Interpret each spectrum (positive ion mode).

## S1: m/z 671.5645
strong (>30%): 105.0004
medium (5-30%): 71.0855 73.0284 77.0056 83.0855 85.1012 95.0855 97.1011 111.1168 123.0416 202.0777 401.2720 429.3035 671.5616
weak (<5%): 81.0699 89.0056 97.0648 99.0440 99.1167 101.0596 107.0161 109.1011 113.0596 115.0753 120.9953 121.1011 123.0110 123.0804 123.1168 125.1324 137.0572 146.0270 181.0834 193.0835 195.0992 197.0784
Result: C40H79O5S+; most likely C40H78O5S as [M+H]+. No structure assigned. Estimated probability 0.77. RT = 14.0 min.
Peak formulas, by exact mass: 671.5616 C40H79O5S+ precursor; 429.3035 C24H45O4S+; 401.2720 C22H41O4S+; 123.0110 C3H7O3S+; 120.9953 C3H5O3S+; 111.1168 C8H15+; 105.0004 C3H5O2S+; 97.1011 C7H13+; 97.0648 C6H9O+; 95.0855 C7H11+; 85.1012 C6H13+; 83.0855 C6H11+; 77.0056 C2H5OS+; 73.0284 C3H5O2+; 71.0855 C5H11+

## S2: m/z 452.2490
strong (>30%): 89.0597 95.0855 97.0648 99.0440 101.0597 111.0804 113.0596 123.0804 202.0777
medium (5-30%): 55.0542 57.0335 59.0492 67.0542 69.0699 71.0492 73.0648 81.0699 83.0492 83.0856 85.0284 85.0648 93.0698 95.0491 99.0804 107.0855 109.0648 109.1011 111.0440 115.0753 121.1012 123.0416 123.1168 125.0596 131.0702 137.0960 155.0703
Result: Tentative composition C20H38NO10+. Another ion of the same compound would help confirm this. Estimated probability 0.70. RT = 14.0 min.
Peak formulas, by exact mass: 155.0703 C8H11O3+; 137.0960 C9H13O+; 131.0702 C6H11O3+; 125.0596 C7H9O2+; 123.1168 C9H15+; 115.0753 C6H11O2+; 113.0596 C6H9O2+; 111.0804 C7H11O+; 111.0440 C6H7O2+; 109.1011 C8H13+; 109.0648 C7H9O+; 107.0855 C8H11+; 101.0597 C5H9O2+; 99.0804 C6H11O+; 99.0440 C5H7O2+; 97.0648 C6H9O+; 95.0855 C7H11+; 95.0491 C6H7O+; 93.0698 C7H9+; 89.0597 C4H9O2+; 85.0648 C5H9O+; 85.0284 C4H5O2+; 83.0856 C6H11+; 83.0492 C5H7O+; 81.0699 C6H9+; 73.0648 C4H9O+; 71.0492 C4H7O+; 69.0699 C5H9+; 67.0542 C5H7+; 59.0492 C3H7O+; 57.0335 C3H5O+; 55.0542 C4H7+

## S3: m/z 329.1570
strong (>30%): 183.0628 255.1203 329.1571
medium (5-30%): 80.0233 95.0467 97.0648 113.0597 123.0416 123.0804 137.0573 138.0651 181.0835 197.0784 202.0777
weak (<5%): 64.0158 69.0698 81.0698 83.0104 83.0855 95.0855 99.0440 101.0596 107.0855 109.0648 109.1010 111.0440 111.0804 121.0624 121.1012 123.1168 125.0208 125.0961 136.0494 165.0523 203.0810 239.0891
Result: C14H26NaO7+; most likely C14H26O7 as [M+Na]+. No structure assigned. Estimated probability 0.80. RT = 14.1 min.
Peak formulas, by exact mass: 329.1571 C14H26NaO7+ precursor; 255.1203 C11H20NaO5+; 239.0891 C10H16NaO5+; 197.0784 C8H14NaO4+; 183.0628 C7H12NaO4+; 181.0835 C8H14NaO3+; 165.0523 C7H10NaO3+; 137.0573 C6H10NaO2+; 125.0961 C8H13O+; 125.0208 C4H6NaO3+; 123.1168 C9H15+; 123.0416 C5H8NaO2+; 121.0624 C6H10NaO+; 113.0597 C6H9O2+; 111.0804 C7H11O+; 111.0440 C6H7O2+; 109.1010 C8H13+; 109.0648 C7H9O+; 107.0855 C8H11+; 101.0596 C5H9O2+; 99.0440 C5H7O2+; 97.0648 C6H9O+; 95.0855 C7H11+; 95.0467 C4H8NaO+; 83.0855 C6H11+; 83.0104 C2H4NaO2+; 81.0698 C6H9+; 69.0698 C5H9+

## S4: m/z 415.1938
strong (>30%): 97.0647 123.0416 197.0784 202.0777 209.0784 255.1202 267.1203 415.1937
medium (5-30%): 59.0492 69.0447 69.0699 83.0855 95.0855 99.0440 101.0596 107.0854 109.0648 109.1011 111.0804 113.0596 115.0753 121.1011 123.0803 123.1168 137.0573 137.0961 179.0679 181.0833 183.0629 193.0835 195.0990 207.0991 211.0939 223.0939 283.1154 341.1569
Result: C18H32NaO9+; most likely C18H32O9 as [M+Na]+. No structure assigned. Estimated probability 0.78. RT = 14.1 min.
Peak formulas, by exact mass: 415.1937 C18H32NaO9+ precursor; 341.1569 C15H26NaO7+; 283.1154 C12H20NaO6+; 267.1203 C12H20NaO5+; 255.1202 C11H20NaO5+; 223.0939 C10H16NaO4+; 211.0939 C9H16NaO4+; 209.0784 C9H14NaO4+; 207.0991 C10H16NaO3+; 197.0784 C8H14NaO4+; 195.0990 C9H16NaO3+; 193.0835 C9H14NaO3+; 183.0629 C7H12NaO4+; 181.0833 C8H14NaO3+; 179.0679 C8H12NaO3+; 137.0961 C9H13O+; 137.0573 C6H10NaO2+; 123.1168 C9H15+; 123.0416 C5H8NaO2+; 115.0753 C6H11O2+; 113.0596 C6H9O2+; 111.0804 C7H11O+; 109.1011 C8H13+; 109.0648 C7H9O+; 107.0854 C8H11+; 101.0596 C5H9O2+; 99.0440 C5H7O2+; 97.0647 C6H9O+; 95.0855 C7H11+; 83.0855 C6H11+; 69.0699 C5H9+; 59.0492 C3H7O+

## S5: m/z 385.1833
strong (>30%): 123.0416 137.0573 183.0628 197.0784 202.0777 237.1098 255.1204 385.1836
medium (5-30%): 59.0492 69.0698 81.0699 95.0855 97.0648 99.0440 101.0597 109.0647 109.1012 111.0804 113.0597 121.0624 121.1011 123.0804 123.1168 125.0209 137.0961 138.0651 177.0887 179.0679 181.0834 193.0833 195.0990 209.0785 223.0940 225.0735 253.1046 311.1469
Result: Tentative composition C17H30NaO8+. Estimated probability 0.62. RT = 14.1 min.
Peak formulas, by exact mass: 385.1836 C17H30NaO8+ precursor; 311.1469 C14H24NaO6+; 255.1204 C11H20NaO5+; 253.1046 C11H18NaO5+; 237.1098 C11H18NaO4+; 225.0735 C9H14NaO5+; 223.0940 C10H16NaO4+; 209.0785 C9H14NaO4+; 197.0784 C8H14NaO4+; 195.0990 C9H16NaO3+; 193.0833 C9H14NaO3+; 183.0628 C7H12NaO4+; 181.0834 C8H14NaO3+; 179.0679 C8H12NaO3+; 177.0887 C9H14NaO2+; 137.0961 C9H13O+; 137.0573 C6H10NaO2+; 125.0209 C4H6NaO3+; 123.1168 C9H15+; 123.0416 C5H8NaO2+; 121.0624 C6H10NaO+; 113.0597 C6H9O2+; 111.0804 C7H11O+; 109.1012 C8H13+; 109.0647 C7H9O+; 101.0597 C5H9O2+; 99.0440 C5H7O2+; 97.0648 C6H9O+; 95.0855 C7H11+; 81.0699 C6H9+; 69.0698 C5H9+; 59.0492 C3H7O+

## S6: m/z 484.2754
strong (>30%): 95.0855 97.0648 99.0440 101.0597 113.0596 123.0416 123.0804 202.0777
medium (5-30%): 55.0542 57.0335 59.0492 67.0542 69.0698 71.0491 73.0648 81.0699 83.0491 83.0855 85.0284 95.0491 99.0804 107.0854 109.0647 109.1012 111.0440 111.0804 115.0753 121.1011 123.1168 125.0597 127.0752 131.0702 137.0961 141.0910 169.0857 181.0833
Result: Tentative composition C21H42NO11+. Estimated probability 0.63. RT = 14.1 min.
Peak formulas, by exact mass: 169.0857 C9H13O3+; 141.0910 C8H13O2+; 137.0961 C9H13O+; 131.0702 C6H11O3+; 127.0752 C7H11O2+; 125.0597 C7H9O2+; 123.1168 C9H15+; 115.0753 C6H11O2+; 113.0596 C6H9O2+; 111.0804 C7H11O+; 111.0440 C6H7O2+; 109.1012 C8H13+; 109.0647 C7H9O+; 107.0854 C8H11+; 101.0597 C5H9O2+; 99.0804 C6H11O+; 99.0440 C5H7O2+; 97.0648 C6H9O+; 95.0855 C7H11+; 95.0491 C6H7O+; 85.0284 C4H5O2+; 83.0855 C6H11+; 83.0491 C5H7O+; 81.0699 C6H9+; 73.0648 C4H9O+; 71.0491 C4H7O+; 69.0698 C5H9+; 67.0542 C5H7+; 59.0492 C3H7O+; 57.0335 C3H5O+; 55.0542 C4H7+

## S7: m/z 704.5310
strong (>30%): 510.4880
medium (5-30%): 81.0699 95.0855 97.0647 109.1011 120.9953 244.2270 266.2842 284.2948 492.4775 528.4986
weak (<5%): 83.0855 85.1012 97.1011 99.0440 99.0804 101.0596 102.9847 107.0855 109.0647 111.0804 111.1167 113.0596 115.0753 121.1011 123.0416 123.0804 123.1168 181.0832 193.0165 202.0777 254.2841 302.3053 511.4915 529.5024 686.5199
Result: Tentatively Alpha-Galactouronosylceramide II, CCCCCCCCCCCCCCCC(O)C(COC1OC(C(=O)O)C(O)C(O)C1O)NC(=O)C(O)CCCCCCCCCCCC or a related isomer (C38H73NO10, [M+H]+). Estimated probability 0.67. RT = 14.1 min.
Peak formulas, by exact mass: 686.5199 C38H72NO9+; 528.4986 C32H66NO4+; 510.4880 C32H64NO3+; 492.4775 C32H62NO2+; 284.2948 C18H38NO+; 266.2842 C18H36N+; 244.2270 C14H30NO2+; 109.1011 C8H13+; 99.0440 C5H7O2+; 97.1011 C7H13+; 97.0647 C6H9O+; 95.0855 C7H11+; 83.0855 C6H11+; 81.0699 C6H9+
Candidates for C38H73NO10 [M+H]+, with the chance of each: Alpha-Galactouronosylceramide II, CCCCCCCCCCCCCCCC(O)C(COC1OC(C(=O)O)C(O)C(O)C1O)NC(=O)C(O)CCCCCCCCCCCC, p=67%; something else, p=33%

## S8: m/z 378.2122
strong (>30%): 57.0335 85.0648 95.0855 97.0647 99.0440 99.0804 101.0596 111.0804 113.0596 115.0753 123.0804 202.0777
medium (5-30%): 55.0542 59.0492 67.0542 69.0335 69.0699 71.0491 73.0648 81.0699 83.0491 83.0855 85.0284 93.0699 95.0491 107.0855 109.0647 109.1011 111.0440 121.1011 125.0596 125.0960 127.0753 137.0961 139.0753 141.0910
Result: Tentative composition C17H32NO8+. Estimated probability 0.81. RT = 14.1 min.
Peak formulas, by exact mass: 141.0910 C8H13O2+; 139.0753 C8H11O2+; 137.0961 C9H13O+; 127.0753 C7H11O2+; 125.0960 C8H13O+; 125.0596 C7H9O2+; 115.0753 C6H11O2+; 113.0596 C6H9O2+; 111.0804 C7H11O+; 111.0440 C6H7O2+; 109.1011 C8H13+; 109.0647 C7H9O+; 107.0855 C8H11+; 101.0596 C5H9O2+; 99.0804 C6H11O+; 99.0440 C5H7O2+; 97.0647 C6H9O+; 95.0855 C7H11+; 95.0491 C6H7O+; 93.0699 C7H9+; 85.0648 C5H9O+; 85.0284 C4H5O2+; 83.0855 C6H11+; 83.0491 C5H7O+; 81.0699 C6H9+; 73.0648 C4H9O+; 71.0491 C4H7O+; 69.0699 C5H9+; 69.0335 C4H5O+; 67.0542 C5H7+; 59.0492 C3H7O+; 57.0335 C3H5O+; 55.0542 C4H7+

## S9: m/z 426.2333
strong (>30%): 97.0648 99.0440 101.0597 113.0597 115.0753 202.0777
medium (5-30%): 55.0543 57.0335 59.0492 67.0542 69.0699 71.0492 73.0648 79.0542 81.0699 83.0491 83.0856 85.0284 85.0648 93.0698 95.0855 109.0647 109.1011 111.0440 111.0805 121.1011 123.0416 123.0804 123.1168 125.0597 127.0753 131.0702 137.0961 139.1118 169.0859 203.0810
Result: C18H36NO10+; most likely C18H32O10 as [M+NH4]+. No structure assigned. Estimated probability 0.76. RT = 14.1 min.
Peak formulas, by exact mass: 169.0859 C9H13O3+; 139.1118 C9H15O+; 137.0961 C9H13O+; 131.0702 C6H11O3+; 127.0753 C7H11O2+; 125.0597 C7H9O2+; 123.1168 C9H15+; 115.0753 C6H11O2+; 113.0597 C6H9O2+; 111.0805 C7H11O+; 111.0440 C6H7O2+; 109.1011 C8H13+; 109.0647 C7H9O+; 101.0597 C5H9O2+; 99.0440 C5H7O2+; 97.0648 C6H9O+; 95.0855 C7H11+; 93.0698 C7H9+; 85.0648 C5H9O+; 85.0284 C4H5O2+; 83.0856 C6H11+; 83.0491 C5H7O+; 81.0699 C6H9+; 79.0542 C6H7+; 73.0648 C4H9O+; 71.0492 C4H7O+; 69.0699 C5H9+; 67.0542 C5H7+; 59.0492 C3H7O+; 57.0335 C3H5O+; 55.0543 C4H7+

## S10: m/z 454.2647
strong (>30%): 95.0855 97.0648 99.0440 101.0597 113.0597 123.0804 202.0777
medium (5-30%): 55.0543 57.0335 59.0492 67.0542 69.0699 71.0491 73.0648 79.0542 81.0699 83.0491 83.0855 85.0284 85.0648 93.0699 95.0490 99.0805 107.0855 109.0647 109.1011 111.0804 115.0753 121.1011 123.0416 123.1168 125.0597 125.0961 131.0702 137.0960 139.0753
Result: C20H40NO10+; most likely C20H36O10 as [M+NH4]+. No structure assigned. Estimated probability 0.85. RT = 14.1 min.
Peak formulas, by exact mass: 139.0753 C8H11O2+; 137.0960 C9H13O+; 131.0702 C6H11O3+; 125.0961 C8H13O+; 125.0597 C7H9O2+; 123.1168 C9H15+; 115.0753 C6H11O2+; 113.0597 C6H9O2+; 111.0804 C7H11O+; 109.1011 C8H13+; 109.0647 C7H9O+; 107.0855 C8H11+; 101.0597 C5H9O2+; 99.0805 C6H11O+; 99.0440 C5H7O2+; 97.0648 C6H9O+; 95.0855 C7H11+; 95.0490 C6H7O+; 93.0699 C7H9+; 85.0648 C5H9O+; 85.0284 C4H5O2+; 83.0855 C6H11+; 83.0491 C5H7O+; 81.0699 C6H9+; 79.0542 C6H7+; 73.0648 C4H9O+; 71.0491 C4H7O+; 69.0699 C5H9+; 67.0542 C5H7+; 59.0492 C3H7O+; 57.0335 C3H5O+; 55.0543 C4H7+

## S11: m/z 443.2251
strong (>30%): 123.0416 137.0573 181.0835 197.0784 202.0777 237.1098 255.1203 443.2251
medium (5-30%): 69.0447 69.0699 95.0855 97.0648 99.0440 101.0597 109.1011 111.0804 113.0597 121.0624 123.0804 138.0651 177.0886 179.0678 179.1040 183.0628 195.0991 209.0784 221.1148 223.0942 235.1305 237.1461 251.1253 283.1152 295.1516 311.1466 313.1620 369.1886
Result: C20H36NaO9+; most likely C20H36O9 as [M+Na]+. No structure assigned. Estimated probability 0.73. RT = 14.1 min.
Peak formulas, by exact mass: 443.2251 C20H36NaO9+ precursor; 369.1886 C17H30NaO7+; 313.1620 C14H26NaO6+; 311.1466 C14H24NaO6+; 295.1516 C14H24NaO5+; 283.1152 C12H20NaO6+; 255.1203 C11H20NaO5+; 251.1253 C12H20NaO4+; 237.1461 C12H22NaO3+; 237.1098 C11H18NaO4+; 235.1305 C12H20NaO3+; 223.0942 C10H16NaO4+; 221.1148 C11H18NaO3+; 209.0784 C9H14NaO4+; 197.0784 C8H14NaO4+; 195.0991 C9H16NaO3+; 183.0628 C7H12NaO4+; 181.0835 C8H14NaO3+; 179.1040 C9H16NaO2+; 179.0678 C8H12NaO3+; 177.0886 C9H14NaO2+; 137.0573 C6H10NaO2+; 123.0416 C5H8NaO2+; 121.0624 C6H10NaO+; 113.0597 C6H9O2+; 111.0804 C7H11O+; 109.1011 C8H13+; 101.0597 C5H9O2+; 99.0440 C5H7O2+; 97.0648 C6H9O+; 95.0855 C7H11+; 69.0699 C5H9+

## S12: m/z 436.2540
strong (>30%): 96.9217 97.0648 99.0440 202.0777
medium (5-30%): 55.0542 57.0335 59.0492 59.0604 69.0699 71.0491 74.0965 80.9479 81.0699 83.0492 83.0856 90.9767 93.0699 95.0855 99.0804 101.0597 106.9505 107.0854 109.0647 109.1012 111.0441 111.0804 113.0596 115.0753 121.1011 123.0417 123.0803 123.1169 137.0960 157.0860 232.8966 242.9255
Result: C20H38NO9+; most likely C20H34O9 as [M+NH4]+. No structure assigned. A better scan would help confirm this. Estimated probability 0.86. RT = 14.2 min.
Peak formulas, by exact mass: 157.0860 C8H13O3+; 137.0960 C9H13O+; 123.1169 C9H15+; 115.0753 C6H11O2+; 113.0596 C6H9O2+; 111.0804 C7H11O+; 111.0441 C6H7O2+; 109.1012 C8H13+; 109.0647 C7H9O+; 107.0854 C8H11+; 101.0597 C5H9O2+; 99.0804 C6H11O+; 99.0440 C5H7O2+; 97.0648 C6H9O+; 95.0855 C7H11+; 93.0699 C7H9+; 83.0856 C6H11+; 83.0492 C5H7O+; 81.0699 C6H9+; 71.0491 C4H7O+; 69.0699 C5H9+; 59.0492 C3H7O+; 57.0335 C3H5O+; 55.0542 C4H7+

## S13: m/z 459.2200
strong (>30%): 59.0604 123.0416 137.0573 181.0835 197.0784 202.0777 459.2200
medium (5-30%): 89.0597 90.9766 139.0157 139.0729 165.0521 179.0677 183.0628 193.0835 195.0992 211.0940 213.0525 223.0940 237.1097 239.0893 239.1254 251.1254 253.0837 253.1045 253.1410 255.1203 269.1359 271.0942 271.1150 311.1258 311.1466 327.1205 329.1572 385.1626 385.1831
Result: C20H36NaO10+; most likely C20H36O10 as [M+Na]+. No structure assigned. A better scan would help confirm this. Estimated probability 0.71. RT = 14.2 min.
Peak formulas, by exact mass: 459.2200 C20H36NaO10+ precursor; 385.1831 C17H30NaO8+; 329.1572 C14H26NaO7+; 311.1466 C14H24NaO6+; 271.1150 C11H20NaO6+; 269.1359 C12H22NaO5+; 255.1203 C11H20NaO5+; 253.1410 C12H22NaO4+; 253.1045 C11H18NaO5+; 251.1254 C12H20NaO4+; 239.1254 C11H20NaO4+; 239.0893 C10H16NaO5+; 237.1097 C11H18NaO4+; 223.0940 C10H16NaO4+; 211.0940 C9H16NaO4+; 197.0784 C8H14NaO4+; 195.0992 C9H16NaO3+; 193.0835 C9H14NaO3+; 183.0628 C7H12NaO4+; 181.0835 C8H14NaO3+; 179.0677 C8H12NaO3+; 165.0521 C7H10NaO3+; 139.0729 C6H12NaO2+; 137.0573 C6H10NaO2+; 123.0416 C5H8NaO2+; 89.0597 C4H9O2+

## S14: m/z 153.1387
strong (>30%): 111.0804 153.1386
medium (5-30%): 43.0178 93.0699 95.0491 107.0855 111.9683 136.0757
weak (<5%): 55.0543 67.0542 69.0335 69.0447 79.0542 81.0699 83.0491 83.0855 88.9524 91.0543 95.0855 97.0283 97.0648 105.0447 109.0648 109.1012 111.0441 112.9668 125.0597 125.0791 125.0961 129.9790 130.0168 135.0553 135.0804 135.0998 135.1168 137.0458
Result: Composition C9H17N2+; not identified further. Another ion of the same compound would help confirm this. RT = 14.2 min

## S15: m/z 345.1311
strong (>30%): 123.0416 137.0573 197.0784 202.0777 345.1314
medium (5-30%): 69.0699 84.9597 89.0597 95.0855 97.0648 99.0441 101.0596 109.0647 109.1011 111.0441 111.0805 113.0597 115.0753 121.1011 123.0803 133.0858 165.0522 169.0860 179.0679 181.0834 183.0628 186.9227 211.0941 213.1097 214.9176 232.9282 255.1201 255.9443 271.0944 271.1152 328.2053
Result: Small ions: 169.0860 C9H13O3+, 133.0858 C6H13O3+, 115.0753 C6H11O2+, 113.0597 C6H9O2+, 111.0805 C7H11O+, 111.0441 C6H7O2+, 109.1011 C8H13+, 109.0647 C7H9O+, 101.0596 C5H9O2+, 99.0441 C5H7O2+, 97.0648 C6H9O+, 95.0855 C7H11+, 89.0597 C4H9O2+, 69.0699 C5H9+. Formula candidates: C17H22NaO6+ (score 0.09, explains 87%); C17H20F3O4+ (score 0.09, explains 87%). RT = 14.2 min

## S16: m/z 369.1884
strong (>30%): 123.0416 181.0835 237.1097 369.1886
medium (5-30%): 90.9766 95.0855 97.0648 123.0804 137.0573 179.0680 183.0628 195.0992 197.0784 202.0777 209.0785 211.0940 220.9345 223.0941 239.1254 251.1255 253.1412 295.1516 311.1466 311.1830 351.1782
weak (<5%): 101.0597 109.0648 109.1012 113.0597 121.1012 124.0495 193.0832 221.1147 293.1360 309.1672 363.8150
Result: C17H30NaO7+; most likely C17H30O7 as [M+Na]+. No structure assigned. Estimated probability 0.82. RT = 14.2 min.
Peak formulas, by exact mass: 369.1886 C17H30NaO7+ precursor; 351.1782 C17H28NaO6+; 311.1830 C15H28NaO5+; 311.1466 C14H24NaO6+; 309.1672 C15H26NaO5+; 295.1516 C14H24NaO5+; 293.1360 C14H22NaO5+; 253.1412 C12H22NaO4+; 251.1255 C12H20NaO4+; 239.1254 C11H20NaO4+; 237.1097 C11H18NaO4+; 223.0941 C10H16NaO4+; 221.1147 C11H18NaO3+; 211.0940 C9H16NaO4+; 209.0785 C9H14NaO4+; 197.0784 C8H14NaO4+; 195.0992 C9H16NaO3+; 193.0832 C9H14NaO3+; 183.0628 C7H12NaO4+; 181.0835 C8H14NaO3+; 179.0680 C8H12NaO3+; 137.0573 C6H10NaO2+; 123.0416 C5H8NaO2+; 113.0597 C6H9O2+; 109.1012 C8H13+; 109.0648 C7H9O+; 101.0597 C5H9O2+; 97.0648 C6H9O+; 95.0855 C7H11+

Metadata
Source given for the study: environmental samples
Material: algae extract 15% in marine DOM
Method: laboratory 19
Extract: PPL solid-phase extraction
Data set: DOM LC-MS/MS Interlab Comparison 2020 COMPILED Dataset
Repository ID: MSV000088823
